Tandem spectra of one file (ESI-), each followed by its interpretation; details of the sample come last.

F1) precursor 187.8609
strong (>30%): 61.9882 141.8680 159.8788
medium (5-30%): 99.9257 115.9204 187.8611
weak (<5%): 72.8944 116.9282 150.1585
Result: Likely inorganic or metal-containing ion. (p = 0.80). Elutes at 2.5 min. Collision energy 57.

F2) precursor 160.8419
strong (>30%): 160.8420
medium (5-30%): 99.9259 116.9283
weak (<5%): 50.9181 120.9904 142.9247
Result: Likely inorganic or metal-containing ion. This scan alone may not settle the call. (p = 0.78). Elutes at 2.6 min. Collision energy 57.

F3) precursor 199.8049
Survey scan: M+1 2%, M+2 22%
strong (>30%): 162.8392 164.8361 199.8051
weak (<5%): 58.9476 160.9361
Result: Likely inorganic or metal-containing ion. (p = 0.65). Elutes at 2.6 min. Collision energy 57.

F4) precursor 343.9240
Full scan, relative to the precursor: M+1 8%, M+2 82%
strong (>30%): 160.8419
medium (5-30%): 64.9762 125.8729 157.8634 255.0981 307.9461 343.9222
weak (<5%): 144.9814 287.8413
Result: Likely inorganic or metal-containing ion. (p = 0.80). Elutes at 2.6 min. Collision energy 57.

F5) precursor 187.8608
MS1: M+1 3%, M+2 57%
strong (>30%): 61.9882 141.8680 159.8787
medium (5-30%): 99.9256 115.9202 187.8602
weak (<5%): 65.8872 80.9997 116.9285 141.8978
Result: Likely inorganic or metal-containing ion. (p = 0.80). Elutes at 2.6 min. Collision energy 57.

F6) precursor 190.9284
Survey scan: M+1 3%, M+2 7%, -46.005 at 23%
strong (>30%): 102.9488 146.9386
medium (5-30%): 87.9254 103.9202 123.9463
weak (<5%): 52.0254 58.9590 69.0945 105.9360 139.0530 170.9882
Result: Likely inorganic or metal-containing ion. (p = 0.80). Elutes at 2.6 min. Collision energy 57.

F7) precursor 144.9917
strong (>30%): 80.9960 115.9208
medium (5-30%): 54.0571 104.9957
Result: Best ion formula, uncertain: C3HF4O2-. This scan alone may not settle the call. Some main peaks are unassigned, so the spectrum may be mixed. The spectrum may be mixed. Elutes at 2.6 min. Collision energy 57.

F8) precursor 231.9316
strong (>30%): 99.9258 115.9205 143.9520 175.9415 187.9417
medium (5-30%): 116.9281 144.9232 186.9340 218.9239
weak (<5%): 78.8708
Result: Likely inorganic or metal-containing ion. (p = 0.80). Elutes at 2.6 min. Collision energy 57.

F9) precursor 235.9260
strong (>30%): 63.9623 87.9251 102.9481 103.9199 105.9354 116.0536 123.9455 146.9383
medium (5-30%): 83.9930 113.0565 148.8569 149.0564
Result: Likely inorganic or metal-containing ion. (p = 0.80). Elutes at 2.5 min. Collision energy 57.

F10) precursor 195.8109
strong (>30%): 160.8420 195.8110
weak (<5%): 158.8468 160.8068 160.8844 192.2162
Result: Likely inorganic or metal-containing ion. (p = 0.80). Elutes at 2.6 min. Collision energy 57.

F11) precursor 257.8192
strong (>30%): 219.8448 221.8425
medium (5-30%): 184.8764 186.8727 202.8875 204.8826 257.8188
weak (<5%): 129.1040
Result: Likely inorganic or metal-containing ion. (p = 0.80). Elutes at 2.6 min. Collision energy 57.

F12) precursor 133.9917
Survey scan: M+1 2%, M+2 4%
strong (>30%): 80.9652 [HO3S- loss of C3H3N]
medium (5-30%): 79.9574 107.0363 133.9918 [C3H4NO3S- precursor]
Result: [M-H]- of C3H5NO3S, probably 2-cyanoethanesulfonic acid, N#CCCS(=O)(=O)O. Class: Organic sulfonic acids and derivatives. (p = 0.78). Elutes at 2.6 min. Collision energy 57.
Structure candidates for C3H5NO3S [M-H]-, most likely first: 2-cyanoethanesulfonic acid, N#CCCS(=O)(=O)O 78% | other 22%

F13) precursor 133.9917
strong (>30%): 80.9652 [HO3S- loss of C3H3N]
medium (5-30%): 79.9574 107.0359 133.9919 [C3H4NO3S- precursor]
Result: [M-H]- of C3H5NO3S, probably 2-cyanoethanesulfonic acid, N#CCCS(=O)(=O)O. Class: Organic sulfonic acids and derivatives. (p = 0.78). Elutes at 2.5 min. Collision energy 57.
Structure candidates for C3H5NO3S [M-H]-, most likely first: 2-cyanoethanesulfonic acid, N#CCCS(=O)(=O)O 78% | other 22%

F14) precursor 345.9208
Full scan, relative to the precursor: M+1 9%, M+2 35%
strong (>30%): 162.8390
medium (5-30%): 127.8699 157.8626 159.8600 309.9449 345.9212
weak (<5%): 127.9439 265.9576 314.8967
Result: Likely inorganic or metal-containing ion. (p = 0.80). Elutes at 2.6 min. Collision energy 57.

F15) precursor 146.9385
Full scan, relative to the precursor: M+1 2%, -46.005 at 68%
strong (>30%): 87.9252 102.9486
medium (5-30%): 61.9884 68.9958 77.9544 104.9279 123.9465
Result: Likely inorganic or metal-containing ion. (p = 0.80). Elutes at 2.6 min. Collision energy 57.

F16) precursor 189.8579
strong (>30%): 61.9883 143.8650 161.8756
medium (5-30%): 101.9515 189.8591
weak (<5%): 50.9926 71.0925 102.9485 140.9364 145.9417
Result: Likely inorganic or metal-containing ion. This scan alone may not settle the call. (p = 0.78). Elutes at 2.5 min. Collision energy 57.

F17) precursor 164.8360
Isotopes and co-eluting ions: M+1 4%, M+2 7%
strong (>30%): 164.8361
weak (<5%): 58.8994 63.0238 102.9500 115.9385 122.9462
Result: Likely inorganic or metal-containing ion. (p = 0.65). Elutes at 2.6 min. Collision energy 57.

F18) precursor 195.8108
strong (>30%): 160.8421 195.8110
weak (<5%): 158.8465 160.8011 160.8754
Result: Likely inorganic or metal-containing ion. This scan alone may not settle the call. (p = 0.78). Elutes at 2.6 min. Collision energy 57.

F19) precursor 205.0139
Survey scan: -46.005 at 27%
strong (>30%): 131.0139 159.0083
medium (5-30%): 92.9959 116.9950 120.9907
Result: Losses from the precursor: CH2O2 to 159.0083, C2H2O3 to 131.0139. Elutes at 2.6 min. Collision energy 57.

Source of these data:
MS platform: Thermo Q Exactive HF hybrid Orbitrap
Run type: blank
Data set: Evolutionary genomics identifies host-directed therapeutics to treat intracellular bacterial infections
